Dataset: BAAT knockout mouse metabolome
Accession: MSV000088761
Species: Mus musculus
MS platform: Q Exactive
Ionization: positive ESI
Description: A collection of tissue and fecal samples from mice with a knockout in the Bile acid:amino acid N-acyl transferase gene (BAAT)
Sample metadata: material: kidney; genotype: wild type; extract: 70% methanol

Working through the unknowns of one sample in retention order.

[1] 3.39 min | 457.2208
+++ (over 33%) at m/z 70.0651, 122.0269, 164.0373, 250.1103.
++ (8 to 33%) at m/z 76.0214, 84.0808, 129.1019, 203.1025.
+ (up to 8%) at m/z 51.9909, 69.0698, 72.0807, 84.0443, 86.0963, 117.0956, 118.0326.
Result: By mass alone: 129.1019 C6H13N2O+, 86.0963 C5H12N+, 84.0808 C5H10N+, 84.0443 C4H6NO+, 72.0807 C4H10N+, 70.0651 C4H8N+, 69.0698 C5H9+. Ranked ion formulas (unconfirmed): C18H37N2O9S+, score 0.10. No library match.

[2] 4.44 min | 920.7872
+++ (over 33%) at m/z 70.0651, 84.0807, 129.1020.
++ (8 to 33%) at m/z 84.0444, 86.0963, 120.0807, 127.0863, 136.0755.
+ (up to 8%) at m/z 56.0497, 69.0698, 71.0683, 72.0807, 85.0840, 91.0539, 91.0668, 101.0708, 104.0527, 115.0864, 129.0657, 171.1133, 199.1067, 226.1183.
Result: By mass alone: 136.0755 C8H10NO+, 129.1020 C6H13N2O+, 127.0863 C6H11N2O+, 120.0807 C8H10N+, 115.0864 C5H11N2O+, 101.0708 C4H9N2O+, 86.0963 C5H12N+, 84.0807 C5H10N+, 84.0444 C4H6NO+, 72.0807 C4H10N+, 70.0651 C4H8N+, 56.0497 C3H6N+. No formula scored well. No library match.

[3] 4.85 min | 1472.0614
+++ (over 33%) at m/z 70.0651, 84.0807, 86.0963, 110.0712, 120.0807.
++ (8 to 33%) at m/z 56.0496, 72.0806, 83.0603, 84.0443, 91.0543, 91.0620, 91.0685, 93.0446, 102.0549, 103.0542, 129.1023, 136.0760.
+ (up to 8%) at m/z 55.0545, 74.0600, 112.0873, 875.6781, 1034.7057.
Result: By mass alone: 136.0760 C8H10NO+, 129.1023 C6H13N2O+, 120.0807 C8H10N+, 110.0712 C5H8N3+, 103.0542 C8H7+, 102.0549 C4H8NO2+, 93.0446 C5H5N2+, 91.0543 C7H7+, 86.0963 C5H12N+, 84.0807 C5H10N+, 84.0443 C4H6NO+, 83.0603 C4H7N2+, 74.0600 C3H8NO+, 72.0806 C4H10N+, 70.0651 C4H8N+, 56.0496 C3H6N+, 55.0545 C4H7+. No formula scored well. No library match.

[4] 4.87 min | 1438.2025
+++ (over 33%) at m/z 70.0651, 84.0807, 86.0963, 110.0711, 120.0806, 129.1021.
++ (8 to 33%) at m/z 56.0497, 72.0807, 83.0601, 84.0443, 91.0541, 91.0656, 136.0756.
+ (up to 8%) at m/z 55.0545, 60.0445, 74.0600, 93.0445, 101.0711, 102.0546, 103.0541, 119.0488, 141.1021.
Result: By mass alone: 136.0756 C8H10NO+, 129.1021 C6H13N2O+, 120.0806 C8H10N+, 110.0711 C5H8N3+, 103.0541 C8H7+, 102.0546 C4H8NO2+, 93.0445 C5H5N2+, 91.0541 C7H7+, 86.0963 C5H12N+, 84.0807 C5H10N+, 84.0443 C4H6NO+, 83.0601 C4H7N2+, 72.0807 C4H10N+, 70.0651 C4H8N+, 56.0497 C3H6N+, 55.0545 C4H7+. No formula scored well. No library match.

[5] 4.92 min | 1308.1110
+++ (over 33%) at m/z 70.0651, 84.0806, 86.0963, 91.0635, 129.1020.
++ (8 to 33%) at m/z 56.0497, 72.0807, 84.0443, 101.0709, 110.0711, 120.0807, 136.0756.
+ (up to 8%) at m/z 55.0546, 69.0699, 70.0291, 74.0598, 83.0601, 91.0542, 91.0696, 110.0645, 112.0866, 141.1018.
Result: By mass alone: 141.1018 C7H13N2O+, 136.0756 C8H10NO+, 129.1020 C6H13N2O+, 120.0807 C8H10N+, 112.0866 C5H10N3+, 110.0711 C5H8N3+, 101.0709 C4H9N2O+, 91.0542 C7H7+, 86.0963 C5H12N+, 84.0806 C5H10N+, 84.0443 C4H6NO+, 74.0598 C3H8NO+, 72.0807 C4H10N+, 70.0651 C4H8N+, 70.0291 C3H4NO+, 69.0699 C5H9+, 56.0497 C3H6N+, 55.0546 C4H7+. No formula scored well. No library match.

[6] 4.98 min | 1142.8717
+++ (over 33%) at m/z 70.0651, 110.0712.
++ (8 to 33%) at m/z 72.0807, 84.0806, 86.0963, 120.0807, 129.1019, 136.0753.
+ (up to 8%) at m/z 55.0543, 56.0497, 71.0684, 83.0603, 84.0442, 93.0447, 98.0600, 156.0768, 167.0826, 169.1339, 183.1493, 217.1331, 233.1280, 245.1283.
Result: By mass alone: 136.0753 C8H10NO+, 129.1019 C6H13N2O+, 120.0807 C8H10N+, 110.0712 C5H8N3+, 86.0963 C5H12N+, 84.0806 C5H10N+, 72.0807 C4H10N+, 70.0651 C4H8N+. No formula scored well. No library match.

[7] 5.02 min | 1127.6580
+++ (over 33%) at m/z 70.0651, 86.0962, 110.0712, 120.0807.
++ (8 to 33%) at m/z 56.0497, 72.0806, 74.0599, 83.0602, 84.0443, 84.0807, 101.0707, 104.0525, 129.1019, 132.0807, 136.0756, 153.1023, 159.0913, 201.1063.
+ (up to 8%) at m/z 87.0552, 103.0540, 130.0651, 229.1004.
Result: Tentative composition C57H91N8O15+. Estimated probability 0.70.
Peak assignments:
- 159.0913 = C10H11N2+
- 153.1023 = C8H13N2O+
- 136.0756 = C8H10NO+
- 132.0807 = C9H10N+
- 130.0651 = C9H8N+
- 129.1019 = C6H13N2O+
- 120.0807 = C8H10N+
- 110.0712 = C5H8N3+
- 103.0540 = C8H7+
- 101.0707 = C4H9N2O+
- 87.0552 = C3H7N2O+
- 86.0962 = C5H12N+
- 84.0807 = C5H10N+
- 84.0443 = C4H6NO+
- 83.0602 = C4H7N2+
- 74.0599 = C3H8NO+
- 72.0806 = C4H10N+
- 70.0651 = C4H8N+
- 56.0497 = C3H6N+
Structure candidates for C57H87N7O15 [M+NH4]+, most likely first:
- Plitidepsin, CCC(C)C1NC(=O)C(NC(=O)C(CC(C)C)N(C)C(=O)C2CCCN2C(=O)C(C)=O)C(C)OC(=O)C(Cc2ccc(OC)cc2)N(C)C(=O)C2CCCN2C(=O)C(CC(C)C)NC(=O)C(C)C(=O)C(C(C)C)OC(=O)CC1O: 0.35
- not listed: 0.65

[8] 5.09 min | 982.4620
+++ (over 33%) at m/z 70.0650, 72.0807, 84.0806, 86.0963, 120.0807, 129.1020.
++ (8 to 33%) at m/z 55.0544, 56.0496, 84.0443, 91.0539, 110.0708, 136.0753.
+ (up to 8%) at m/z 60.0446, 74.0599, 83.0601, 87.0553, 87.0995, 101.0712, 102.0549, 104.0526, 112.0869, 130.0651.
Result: Tentative composition C48H72NO20+. Another ion of the same compound would help confirm this. Estimated probability 0.69.
Peak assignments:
- 136.0753 = C8H10NO+
- 130.0651 = C9H8N+
- 120.0807 = C8H10N+
- 102.0549 = C4H8NO2+
- 91.0539 = C7H7+
- 86.0963 = C5H12N+
- 84.0806 = C5H10N+
- 84.0443 = C4H6NO+
- 74.0599 = C3H8NO+
- 72.0807 = C4H10N+
- 70.0650 = C4H8N+
- 60.0446 = C2H6NO+
- 56.0496 = C3H6N+
- 55.0544 = C4H7+

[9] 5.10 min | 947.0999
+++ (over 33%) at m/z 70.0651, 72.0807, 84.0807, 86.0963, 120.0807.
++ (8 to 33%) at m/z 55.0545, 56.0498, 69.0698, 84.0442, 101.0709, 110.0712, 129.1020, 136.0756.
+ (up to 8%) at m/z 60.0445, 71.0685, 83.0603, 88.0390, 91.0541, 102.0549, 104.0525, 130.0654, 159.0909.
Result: By mass alone: 159.0909 C10H11N2+, 136.0756 C8H10NO+, 130.0654 C9H8N+, 129.1020 C6H13N2O+, 120.0807 C8H10N+, 110.0712 C5H8N3+, 102.0549 C4H8NO2+, 101.0709 C4H9N2O+, 91.0541 C7H7+, 88.0390 C3H6NO2+, 86.0963 C5H12N+, 84.0807 C5H10N+, 84.0442 C4H6NO+, 83.0603 C4H7N2+, 72.0807 C4H10N+, 70.0651 C4H8N+, 69.0698 C5H9+, 60.0445 C2H6NO+, 56.0498 C3H6N+, 55.0545 C4H7+. No formula scored well. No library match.

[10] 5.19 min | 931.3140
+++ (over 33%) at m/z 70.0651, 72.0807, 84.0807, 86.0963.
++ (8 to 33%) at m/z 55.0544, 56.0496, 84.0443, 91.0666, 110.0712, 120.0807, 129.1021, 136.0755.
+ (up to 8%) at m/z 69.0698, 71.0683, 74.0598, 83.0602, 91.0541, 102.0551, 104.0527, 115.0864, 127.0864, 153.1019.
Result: By mass alone: 153.1019 C8H13N2O+, 136.0755 C8H10NO+, 129.1021 C6H13N2O+, 120.0807 C8H10N+, 110.0712 C5H8N3+, 102.0551 C4H8NO2+, 86.0963 C5H12N+, 84.0807 C5H10N+, 84.0443 C4H6NO+, 74.0598 C3H8NO+, 72.0807 C4H10N+, 70.0651 C4H8N+, 56.0496 C3H6N+, 55.0544 C4H7+. No formula scored well. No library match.

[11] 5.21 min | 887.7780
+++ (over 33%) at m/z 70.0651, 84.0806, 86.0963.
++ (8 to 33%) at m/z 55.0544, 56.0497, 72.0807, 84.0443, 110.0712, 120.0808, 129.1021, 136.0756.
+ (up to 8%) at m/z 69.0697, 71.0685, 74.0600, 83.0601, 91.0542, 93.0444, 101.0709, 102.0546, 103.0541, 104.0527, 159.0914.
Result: By mass alone: 136.0756 C8H10NO+, 129.1021 C6H13N2O+, 120.0808 C8H10N+, 110.0712 C5H8N3+, 102.0546 C4H8NO2+, 86.0963 C5H12N+, 84.0806 C5H10N+, 84.0443 C4H6NO+, 83.0601 C4H7N2+, 74.0600 C3H8NO+, 72.0807 C4H10N+, 70.0651 C4H8N+, 69.0697 C5H9+, 56.0497 C3H6N+, 55.0544 C4H7+. No formula scored well. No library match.

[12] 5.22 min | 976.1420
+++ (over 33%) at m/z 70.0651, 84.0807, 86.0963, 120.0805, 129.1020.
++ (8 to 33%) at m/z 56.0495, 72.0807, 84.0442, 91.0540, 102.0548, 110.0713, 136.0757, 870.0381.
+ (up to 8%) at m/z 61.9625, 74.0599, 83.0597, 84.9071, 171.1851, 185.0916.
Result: By mass alone: 171.1851 C10H23N2+, 136.0757 C8H10NO+, 129.1020 C6H13N2O+, 120.0805 C8H10N+, 110.0713 C5H8N3+, 102.0548 C4H8NO2+, 91.0540 C7H7+, 86.0963 C5H12N+, 84.0807 C5H10N+, 84.0442 C4H6NO+, 83.0597 C4H7N2+, 74.0599 C3H8NO+, 72.0807 C4H10N+, 70.0651 C4H8N+, 56.0495 C3H6N+. No formula scored well. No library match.

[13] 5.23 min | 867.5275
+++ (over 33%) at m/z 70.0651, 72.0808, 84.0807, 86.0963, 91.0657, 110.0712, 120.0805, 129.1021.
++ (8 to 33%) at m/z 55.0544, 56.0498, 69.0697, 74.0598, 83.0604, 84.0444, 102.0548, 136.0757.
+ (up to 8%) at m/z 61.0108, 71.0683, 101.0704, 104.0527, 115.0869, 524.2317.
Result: By mass alone: 136.0757 C8H10NO+, 129.1021 C6H13N2O+, 120.0805 C8H10N+, 115.0869 C5H11N2O+, 110.0712 C5H8N3+, 102.0548 C4H8NO2+, 101.0704 C4H9N2O+, 86.0963 C5H12N+, 84.0807 C5H10N+, 84.0444 C4H6NO+, 83.0604 C4H7N2+, 74.0598 C3H8NO+, 72.0808 C4H10N+, 70.0651 C4H8N+, 69.0697 C5H9+, 56.0498 C3H6N+, 55.0544 C4H7+. No formula scored well. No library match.

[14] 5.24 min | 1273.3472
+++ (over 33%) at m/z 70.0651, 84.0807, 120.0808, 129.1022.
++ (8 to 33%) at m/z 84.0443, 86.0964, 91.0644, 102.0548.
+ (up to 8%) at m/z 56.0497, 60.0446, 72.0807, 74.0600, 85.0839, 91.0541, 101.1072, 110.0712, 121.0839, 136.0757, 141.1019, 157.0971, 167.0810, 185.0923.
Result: By mass alone: 167.0810 C8H11N2O2+, 136.0757 C8H10NO+, 129.1022 C6H13N2O+, 120.0808 C8H10N+, 110.0712 C5H8N3+, 102.0548 C4H8NO2+, 86.0964 C5H12N+, 84.0807 C5H10N+, 84.0443 C4H6NO+, 72.0807 C4H10N+, 70.0651 C4H8N+, 56.0497 C3H6N+. No formula scored well. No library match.

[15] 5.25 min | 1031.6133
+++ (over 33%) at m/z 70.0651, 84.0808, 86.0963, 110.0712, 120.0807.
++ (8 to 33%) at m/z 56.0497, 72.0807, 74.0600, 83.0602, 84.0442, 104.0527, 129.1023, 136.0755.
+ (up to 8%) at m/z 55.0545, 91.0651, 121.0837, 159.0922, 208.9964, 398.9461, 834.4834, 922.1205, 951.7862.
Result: By mass alone: 136.0755 C8H10NO+, 129.1023 C6H13N2O+, 120.0807 C8H10N+, 110.0712 C5H8N3+, 86.0963 C5H12N+, 84.0808 C5H10N+, 84.0442 C4H6NO+, 83.0602 C4H7N2+, 74.0600 C3H8NO+, 72.0807 C4H10N+, 70.0651 C4H8N+, 56.0497 C3H6N+, 55.0545 C4H7+. No formula scored well. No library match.

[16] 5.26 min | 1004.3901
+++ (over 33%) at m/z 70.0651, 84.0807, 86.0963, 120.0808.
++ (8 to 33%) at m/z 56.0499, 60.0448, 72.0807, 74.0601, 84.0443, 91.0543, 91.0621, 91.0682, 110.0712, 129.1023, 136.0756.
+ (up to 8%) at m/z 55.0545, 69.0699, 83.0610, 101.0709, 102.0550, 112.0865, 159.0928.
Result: By mass alone: 136.0756 C8H10NO+, 129.1023 C6H13N2O+, 120.0808 C8H10N+, 110.0712 C5H8N3+, 91.0543 C7H7+, 86.0963 C5H12N+, 84.0807 C5H10N+, 84.0443 C4H6NO+, 74.0601 C3H8NO+, 72.0807 C4H10N+, 70.0651 C4H8N+, 69.0699 C5H9+, 60.0448 C2H6NO+, 56.0499 C3H6N+, 55.0545 C4H7+. No formula scored well. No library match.

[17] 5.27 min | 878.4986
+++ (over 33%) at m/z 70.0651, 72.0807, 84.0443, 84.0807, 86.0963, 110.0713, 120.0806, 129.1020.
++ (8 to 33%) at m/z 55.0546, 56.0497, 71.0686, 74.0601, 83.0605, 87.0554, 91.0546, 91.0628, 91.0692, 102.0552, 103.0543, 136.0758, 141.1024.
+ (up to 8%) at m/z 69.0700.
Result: By mass alone: 141.1024 C7H13N2O+, 136.0758 C8H10NO+, 129.1020 C6H13N2O+, 120.0806 C8H10N+, 110.0713 C5H8N3+, 103.0543 C8H7+, 102.0552 C4H8NO2+, 91.0546 C7H7+, 87.0554 C3H7N2O+, 86.0963 C5H12N+, 84.0807 C5H10N+, 84.0443 C4H6NO+, 83.0605 C4H7N2+, 74.0601 C3H8NO+, 72.0807 C4H10N+, 70.0651 C4H8N+, 69.0700 C5H9+, 56.0497 C3H6N+, 55.0546 C4H7+. No formula scored well. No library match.

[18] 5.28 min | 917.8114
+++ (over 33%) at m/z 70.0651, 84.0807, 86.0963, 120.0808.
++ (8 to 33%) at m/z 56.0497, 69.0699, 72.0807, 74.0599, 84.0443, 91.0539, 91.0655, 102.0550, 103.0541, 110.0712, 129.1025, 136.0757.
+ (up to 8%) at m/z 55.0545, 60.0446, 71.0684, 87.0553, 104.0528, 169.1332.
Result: By mass alone: 169.1332 C9H17N2O+, 136.0757 C8H10NO+, 129.1025 C6H13N2O+, 120.0808 C8H10N+, 110.0712 C5H8N3+, 103.0541 C8H7+, 102.0550 C4H8NO2+, 91.0539 C7H7+, 87.0553 C3H7N2O+, 86.0963 C5H12N+, 84.0807 C5H10N+, 84.0443 C4H6NO+, 74.0599 C3H8NO+, 72.0807 C4H10N+, 70.0651 C4H8N+, 69.0699 C5H9+, 60.0446 C2H6NO+, 56.0497 C3H6N+, 55.0545 C4H7+. No formula scored well. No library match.

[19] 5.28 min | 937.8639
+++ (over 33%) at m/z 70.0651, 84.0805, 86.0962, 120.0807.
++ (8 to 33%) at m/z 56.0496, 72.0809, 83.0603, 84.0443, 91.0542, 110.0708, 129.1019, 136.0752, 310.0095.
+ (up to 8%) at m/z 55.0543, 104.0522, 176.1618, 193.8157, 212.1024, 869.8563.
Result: By mass alone: 136.0752 C8H10NO+, 129.1019 C6H13N2O+, 120.0807 C8H10N+, 110.0708 C5H8N3+, 91.0542 C7H7+, 86.0962 C5H12N+, 84.0805 C5H10N+, 84.0443 C4H6NO+, 83.0603 C4H7N2+, 72.0809 C4H10N+, 70.0651 C4H8N+, 56.0496 C3H6N+, 55.0543 C4H7+. No formula scored well. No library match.

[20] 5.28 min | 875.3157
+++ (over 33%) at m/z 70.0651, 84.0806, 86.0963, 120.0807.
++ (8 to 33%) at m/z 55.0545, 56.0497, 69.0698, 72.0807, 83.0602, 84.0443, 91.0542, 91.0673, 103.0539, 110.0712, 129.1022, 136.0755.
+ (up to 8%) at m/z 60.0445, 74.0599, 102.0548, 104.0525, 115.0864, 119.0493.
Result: By mass alone: 136.0755 C8H10NO+, 129.1022 C6H13N2O+, 120.0807 C8H10N+, 115.0864 C5H11N2O+, 110.0712 C5H8N3+, 103.0539 C8H7+, 102.0548 C4H8NO2+, 91.0542 C7H7+, 86.0963 C5H12N+, 84.0806 C5H10N+, 84.0443 C4H6NO+, 83.0602 C4H7N2+, 74.0599 C3H8NO+, 72.0807 C4H10N+, 70.0651 C4H8N+, 69.0698 C5H9+, 60.0445 C2H6NO+, 56.0497 C3H6N+, 55.0545 C4H7+. No formula scored well. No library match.

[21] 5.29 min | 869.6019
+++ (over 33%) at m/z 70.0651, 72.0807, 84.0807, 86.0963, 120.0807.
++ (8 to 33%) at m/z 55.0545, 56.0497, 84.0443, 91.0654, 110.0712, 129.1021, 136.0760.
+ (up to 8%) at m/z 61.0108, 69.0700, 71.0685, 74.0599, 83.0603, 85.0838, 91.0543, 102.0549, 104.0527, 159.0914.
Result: By mass alone: 136.0760 C8H10NO+, 129.1021 C6H13N2O+, 120.0807 C8H10N+, 110.0712 C5H8N3+, 102.0549 C4H8NO2+, 91.0543 C7H7+, 86.0963 C5H12N+, 84.0807 C5H10N+, 84.0443 C4H6NO+, 74.0599 C3H8NO+, 72.0807 C4H10N+, 70.0651 C4H8N+, 56.0497 C3H6N+, 55.0545 C4H7+. No formula scored well. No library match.

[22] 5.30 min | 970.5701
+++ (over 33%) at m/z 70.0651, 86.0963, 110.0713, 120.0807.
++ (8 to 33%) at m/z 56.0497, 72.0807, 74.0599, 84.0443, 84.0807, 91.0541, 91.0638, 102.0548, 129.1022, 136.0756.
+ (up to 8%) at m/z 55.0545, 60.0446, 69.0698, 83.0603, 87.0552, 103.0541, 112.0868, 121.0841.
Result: By mass alone: 136.0756 C8H10NO+, 129.1022 C6H13N2O+, 120.0807 C8H10N+, 112.0868 C5H10N3+, 110.0713 C5H8N3+, 103.0541 C8H7+, 102.0548 C4H8NO2+, 91.0541 C7H7+, 87.0552 C3H7N2O+, 86.0963 C5H12N+, 84.0807 C5H10N+, 84.0443 C4H6NO+, 83.0603 C4H7N2+, 74.0599 C3H8NO+, 72.0807 C4H10N+, 70.0651 C4H8N+, 69.0698 C5H9+, 60.0446 C2H6NO+, 56.0497 C3H6N+, 55.0545 C4H7+. No formula scored well. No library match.
